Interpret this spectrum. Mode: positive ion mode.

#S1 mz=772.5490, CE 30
86.097 7 C5H12N+
95.086 3
146.982 9
184.073 100 C5H15NO4P+
589.419 14
747.157 2
772.543 4 precursor
What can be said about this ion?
Probably PC 34:3;O, C42H78NO9P, as [M+H]+. The spectrum may be mixed. Retention 365 s.

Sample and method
Organism or sample type: Caenorhabditis elegans
Mass spectrometer: Thermo Orbitrap ID-X Tribrid
Study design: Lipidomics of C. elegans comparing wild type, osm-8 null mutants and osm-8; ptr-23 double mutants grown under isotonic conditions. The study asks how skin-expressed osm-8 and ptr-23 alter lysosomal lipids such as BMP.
Material: whole worms (day 1 adults)
Genotype: wild type
Method: positive mode lipidomics, C18
Medium: NGM plates with OP50, 51 mM NaCl
Time: day 1 adult
Study: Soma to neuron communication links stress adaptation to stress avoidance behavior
